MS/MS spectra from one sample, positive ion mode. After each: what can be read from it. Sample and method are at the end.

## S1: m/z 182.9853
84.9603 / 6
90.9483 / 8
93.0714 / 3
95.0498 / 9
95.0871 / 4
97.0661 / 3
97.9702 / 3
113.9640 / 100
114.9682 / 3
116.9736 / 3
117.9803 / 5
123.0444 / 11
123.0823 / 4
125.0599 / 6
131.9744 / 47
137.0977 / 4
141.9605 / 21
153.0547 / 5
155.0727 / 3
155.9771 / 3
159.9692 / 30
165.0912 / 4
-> Likely inorganic or metal-containing ion. (p = 0.80). Eluted at 1.8 min.

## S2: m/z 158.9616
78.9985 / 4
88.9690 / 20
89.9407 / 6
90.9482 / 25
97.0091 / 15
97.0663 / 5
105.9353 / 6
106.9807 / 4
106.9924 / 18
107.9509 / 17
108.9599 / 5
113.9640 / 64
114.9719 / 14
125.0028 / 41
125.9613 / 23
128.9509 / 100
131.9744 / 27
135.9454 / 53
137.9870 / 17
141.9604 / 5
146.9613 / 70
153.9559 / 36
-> Likely inorganic or metal-containing ion. (p = 0.80). Eluted at 1.8 min.

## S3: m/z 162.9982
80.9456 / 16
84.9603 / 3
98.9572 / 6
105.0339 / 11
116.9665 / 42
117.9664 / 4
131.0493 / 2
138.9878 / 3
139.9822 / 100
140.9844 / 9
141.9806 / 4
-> Likely inorganic or metal-containing ion. (p = 0.80). Eluted at 1.8 min.

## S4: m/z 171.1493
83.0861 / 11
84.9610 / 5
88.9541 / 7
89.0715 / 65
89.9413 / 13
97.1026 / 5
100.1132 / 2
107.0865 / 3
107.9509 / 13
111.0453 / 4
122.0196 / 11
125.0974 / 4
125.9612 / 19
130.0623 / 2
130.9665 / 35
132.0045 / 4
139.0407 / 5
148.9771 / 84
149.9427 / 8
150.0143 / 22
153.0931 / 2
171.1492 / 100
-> Ion formula probably C9H19N2O+. This spectrum alone may not be enough to confirm it. Much of the strong signal is not assigned to this ion. Eluted at 1.8 min.

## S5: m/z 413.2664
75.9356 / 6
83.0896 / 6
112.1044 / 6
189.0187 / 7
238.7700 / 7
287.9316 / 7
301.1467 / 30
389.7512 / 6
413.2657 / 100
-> Ion formula probably C24H38NaO4+. Eluted at 1.8 min.

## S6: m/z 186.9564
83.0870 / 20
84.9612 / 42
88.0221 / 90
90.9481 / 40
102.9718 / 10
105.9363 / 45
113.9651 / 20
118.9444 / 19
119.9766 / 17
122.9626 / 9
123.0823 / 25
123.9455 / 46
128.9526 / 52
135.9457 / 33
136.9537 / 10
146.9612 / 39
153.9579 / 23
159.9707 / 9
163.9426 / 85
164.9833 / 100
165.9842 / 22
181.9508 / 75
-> Likely inorganic or metal-containing ion. (p = 0.80). Eluted at 1.8 min.

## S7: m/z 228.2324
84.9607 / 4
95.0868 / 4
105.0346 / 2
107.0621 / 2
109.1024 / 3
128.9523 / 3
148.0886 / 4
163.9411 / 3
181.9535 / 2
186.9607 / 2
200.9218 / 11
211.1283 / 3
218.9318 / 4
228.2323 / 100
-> Likely inorganic or metal-containing ion. A better scan would help confirm this. (p = 0.78). Eluted at 1.9 min.

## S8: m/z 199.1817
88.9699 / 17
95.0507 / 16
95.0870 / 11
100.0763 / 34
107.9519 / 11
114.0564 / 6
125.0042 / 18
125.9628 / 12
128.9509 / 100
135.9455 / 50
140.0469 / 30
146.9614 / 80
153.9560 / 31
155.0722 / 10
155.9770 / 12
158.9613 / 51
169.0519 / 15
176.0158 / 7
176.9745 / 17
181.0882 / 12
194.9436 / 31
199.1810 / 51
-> Small ions: 100.0763 C5H10NO+. No formula scored well. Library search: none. Eluted at 1.9 min.

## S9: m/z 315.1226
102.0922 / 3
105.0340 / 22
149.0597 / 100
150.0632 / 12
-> [M+H]+ of C18H18O5; probably Diethylene glycol dibenzoate, O=C(OCCOCCOC(=O)c1ccccc1)c1ccccc1 or a near isomer. (p = 0.89). Eluted at 1.9 min.
Structure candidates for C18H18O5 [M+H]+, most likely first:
  Diethylene glycol dibenzoate, O=C(OCCOCCOC(=O)c1ccccc1)c1ccccc1 42%
  none of these 58%
Annotated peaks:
  149.0597: C9H9O2+
  105.0340: C7H5O+

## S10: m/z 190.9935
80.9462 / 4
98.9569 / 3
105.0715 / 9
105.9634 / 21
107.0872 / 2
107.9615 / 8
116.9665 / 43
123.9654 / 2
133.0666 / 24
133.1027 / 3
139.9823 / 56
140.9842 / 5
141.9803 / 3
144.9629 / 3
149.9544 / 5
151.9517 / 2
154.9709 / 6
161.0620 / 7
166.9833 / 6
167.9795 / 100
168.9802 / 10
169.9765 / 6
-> Likely inorganic or metal-containing ion. (p = 0.80). Eluted at 1.9 min.

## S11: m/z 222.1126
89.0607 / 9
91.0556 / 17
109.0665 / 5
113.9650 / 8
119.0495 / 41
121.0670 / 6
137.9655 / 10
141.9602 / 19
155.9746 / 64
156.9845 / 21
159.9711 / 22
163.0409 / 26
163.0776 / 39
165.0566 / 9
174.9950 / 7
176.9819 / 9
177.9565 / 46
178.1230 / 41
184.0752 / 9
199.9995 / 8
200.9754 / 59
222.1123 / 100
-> The ion is C12H16NO3+. Much of the strong signal is not assigned to this ion. Eluted at 1.9 min.

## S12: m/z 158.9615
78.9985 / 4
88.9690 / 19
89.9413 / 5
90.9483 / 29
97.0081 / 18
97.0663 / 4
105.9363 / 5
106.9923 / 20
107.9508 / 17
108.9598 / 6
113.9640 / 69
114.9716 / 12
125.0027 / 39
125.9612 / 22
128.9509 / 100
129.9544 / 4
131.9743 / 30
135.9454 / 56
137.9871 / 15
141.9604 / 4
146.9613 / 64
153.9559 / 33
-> Likely inorganic or metal-containing ion. (p = 0.80). Eluted at 1.9 min.

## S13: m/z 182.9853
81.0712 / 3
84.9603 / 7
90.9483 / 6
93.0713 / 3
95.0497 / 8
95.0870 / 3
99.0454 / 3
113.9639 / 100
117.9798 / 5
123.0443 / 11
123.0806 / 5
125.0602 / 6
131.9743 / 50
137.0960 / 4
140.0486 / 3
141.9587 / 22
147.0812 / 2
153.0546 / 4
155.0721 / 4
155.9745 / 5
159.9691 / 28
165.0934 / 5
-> Likely iron adduct ion: FeC5H7N2O2+. A better scan would help confirm this. (p = 0.92). Eluted at 1.9 min.

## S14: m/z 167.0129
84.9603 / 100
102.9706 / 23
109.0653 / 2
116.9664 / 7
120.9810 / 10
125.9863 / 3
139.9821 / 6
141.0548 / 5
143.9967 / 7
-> Likely inorganic or metal-containing ion. (p = 0.80). Eluted at 1.9 min.

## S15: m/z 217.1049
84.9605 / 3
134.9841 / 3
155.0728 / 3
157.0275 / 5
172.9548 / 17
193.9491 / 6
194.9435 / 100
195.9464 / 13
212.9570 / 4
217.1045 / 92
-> Likely inorganic or metal-containing ion. (p = 0.80). Eluted at 1.9 min.

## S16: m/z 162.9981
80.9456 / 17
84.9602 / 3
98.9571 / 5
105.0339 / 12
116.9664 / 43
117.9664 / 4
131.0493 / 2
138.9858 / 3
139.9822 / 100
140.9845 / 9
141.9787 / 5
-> Likely inorganic or metal-containing ion. (p = 0.80). Eluted at 1.9 min.

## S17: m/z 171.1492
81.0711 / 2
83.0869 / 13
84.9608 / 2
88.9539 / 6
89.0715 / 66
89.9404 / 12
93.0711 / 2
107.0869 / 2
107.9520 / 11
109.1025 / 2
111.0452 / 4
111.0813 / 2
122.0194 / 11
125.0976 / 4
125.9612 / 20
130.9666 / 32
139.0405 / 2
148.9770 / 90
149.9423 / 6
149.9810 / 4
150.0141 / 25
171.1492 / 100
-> Ion formula probably C9H19N2O+. This spectrum alone may not be enough to confirm it. Much of the strong signal is not assigned to this ion. Eluted at 1.9 min.

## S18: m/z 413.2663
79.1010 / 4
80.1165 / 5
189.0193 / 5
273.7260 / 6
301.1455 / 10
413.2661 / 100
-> Ion formula probably C24H38NaO4+. Eluted at 1.9 min.

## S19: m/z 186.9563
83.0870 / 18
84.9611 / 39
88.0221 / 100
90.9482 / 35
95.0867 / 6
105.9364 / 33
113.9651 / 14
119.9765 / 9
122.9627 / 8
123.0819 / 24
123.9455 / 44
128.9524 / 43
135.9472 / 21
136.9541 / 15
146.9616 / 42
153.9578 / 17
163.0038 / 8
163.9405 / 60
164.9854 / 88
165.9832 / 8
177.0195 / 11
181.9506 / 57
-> Likely inorganic or metal-containing ion. (p = 0.80). Eluted at 1.9 min.

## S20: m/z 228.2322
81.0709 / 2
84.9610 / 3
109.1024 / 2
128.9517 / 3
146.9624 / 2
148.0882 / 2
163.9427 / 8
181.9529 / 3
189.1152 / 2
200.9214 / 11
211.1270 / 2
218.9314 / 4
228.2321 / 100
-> Likely inorganic or metal-containing ion. (p = 0.80). Eluted at 1.9 min.

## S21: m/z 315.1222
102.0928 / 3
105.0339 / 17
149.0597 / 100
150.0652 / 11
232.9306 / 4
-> [M+H]+ of C18H18O5; probably Diethylene glycol dibenzoate, O=C(OCCOCCOC(=O)c1ccccc1)c1ccccc1 or a near isomer. (p = 0.89). Eluted at 1.9 min.
Structure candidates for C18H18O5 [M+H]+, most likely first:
  Diethylene glycol dibenzoate, O=C(OCCOCCOC(=O)c1ccccc1)c1ccccc1 42%
  none of these 58%
Annotated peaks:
  149.0597: C9H9O2+
  105.0339: C7H5O+

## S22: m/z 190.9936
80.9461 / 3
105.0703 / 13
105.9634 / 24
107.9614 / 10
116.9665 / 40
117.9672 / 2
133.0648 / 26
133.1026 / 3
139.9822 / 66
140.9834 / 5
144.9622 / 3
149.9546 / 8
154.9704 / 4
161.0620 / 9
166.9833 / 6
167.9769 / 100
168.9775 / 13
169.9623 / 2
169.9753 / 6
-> Likely inorganic or metal-containing ion. (p = 0.80). Eluted at 2.0 min.

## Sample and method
Source given for the study: environmental samples
MS platform: Q-Exactive
Preparation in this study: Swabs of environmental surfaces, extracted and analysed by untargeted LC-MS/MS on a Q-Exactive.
Material: environmental swab
Setting: human habitat
Dataset: MS Human Habitat Group 2
